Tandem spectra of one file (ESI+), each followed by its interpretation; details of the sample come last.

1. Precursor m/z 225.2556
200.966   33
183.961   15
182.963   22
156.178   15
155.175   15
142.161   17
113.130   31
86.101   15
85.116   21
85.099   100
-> Tentative composition C16H33+. A better scan would help confirm this. Some main peaks are unassigned, so the spectrum may be mixed. RT = 8.0 min

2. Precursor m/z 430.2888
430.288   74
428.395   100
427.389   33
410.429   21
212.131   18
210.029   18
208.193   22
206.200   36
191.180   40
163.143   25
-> Unknown. RT = 7.8 min

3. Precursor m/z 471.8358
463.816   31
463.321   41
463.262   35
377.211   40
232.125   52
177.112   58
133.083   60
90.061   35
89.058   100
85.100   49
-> Low-mass fragments fit 89.058 C4H9O2+, 85.100 C6H13+. RT = 7.8 min

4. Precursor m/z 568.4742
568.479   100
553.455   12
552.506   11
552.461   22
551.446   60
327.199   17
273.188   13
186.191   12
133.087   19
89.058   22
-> Mass differences fit NH3 to 551.446. Low-mass fragments fit 89.058 C4H9O2+. RT = 8.0 min

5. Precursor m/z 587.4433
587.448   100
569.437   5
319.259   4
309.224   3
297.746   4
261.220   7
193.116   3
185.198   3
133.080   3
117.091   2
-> Mass differences fit H2O to 569.437. RT = 8.1 min

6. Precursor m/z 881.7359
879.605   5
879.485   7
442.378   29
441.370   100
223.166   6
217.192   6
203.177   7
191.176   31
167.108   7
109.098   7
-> Tentative composition C60H97O4+. Confidence 0.88. RT = 7.6 min.
Peaks:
- m/z 441.370 C30H49O2+
- m/z 203.177 C15H23+
- m/z 167.108 C10H15O2+

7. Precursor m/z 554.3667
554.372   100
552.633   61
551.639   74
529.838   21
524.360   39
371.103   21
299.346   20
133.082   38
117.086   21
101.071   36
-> Mass differences fit CH2O to 524.360. Low-mass fragments fit 101.071 C4H9N2O+. RT = 8.3 min

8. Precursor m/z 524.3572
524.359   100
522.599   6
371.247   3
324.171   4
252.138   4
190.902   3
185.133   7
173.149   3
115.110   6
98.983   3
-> Unknown. RT = 8.3 min

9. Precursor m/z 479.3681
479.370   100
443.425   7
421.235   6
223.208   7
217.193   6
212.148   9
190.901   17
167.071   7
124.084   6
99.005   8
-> Tentative composition C27H52NaO5+. Another ion of the same compound would help confirm this. RT = 9.0 min

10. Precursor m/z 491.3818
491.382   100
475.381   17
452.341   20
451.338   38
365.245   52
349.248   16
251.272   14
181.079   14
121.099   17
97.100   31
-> Low-mass fragments fit 97.100 C7H13+. RT = 8.6 min

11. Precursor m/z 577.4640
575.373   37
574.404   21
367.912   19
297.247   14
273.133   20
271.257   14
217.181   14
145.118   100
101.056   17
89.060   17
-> Low-mass fragments fit 89.060 C4H9O2+. RT = 7.5 min

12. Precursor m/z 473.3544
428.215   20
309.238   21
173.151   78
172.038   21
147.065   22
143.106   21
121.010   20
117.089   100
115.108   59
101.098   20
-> Not annotated. RT = 8.1 min

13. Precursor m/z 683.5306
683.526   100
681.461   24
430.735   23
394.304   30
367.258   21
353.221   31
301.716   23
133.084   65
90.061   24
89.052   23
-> Tentative composition C36H75O11+. A better scan would help confirm this. Some main peaks are unassigned, so the spectrum may be mixed. RT = 7.9 min

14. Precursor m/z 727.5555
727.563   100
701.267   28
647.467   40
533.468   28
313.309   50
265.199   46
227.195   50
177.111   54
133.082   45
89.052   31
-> Tentative composition C38H79O12+. A better scan would help confirm this. Some main peaks are unassigned, so the spectrum may be mixed. RT = 7.9 min

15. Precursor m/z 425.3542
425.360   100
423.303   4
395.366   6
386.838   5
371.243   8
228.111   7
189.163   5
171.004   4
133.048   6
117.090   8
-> Tentative composition C24H50NaO4+. Another ion of the same compound would help confirm this. RT = 8.6 min

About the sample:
Species: Homo sapiens
Acquired on: maXis
Preparation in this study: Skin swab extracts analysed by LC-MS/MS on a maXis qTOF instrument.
Material: skin swab extract
Study: skin swabs
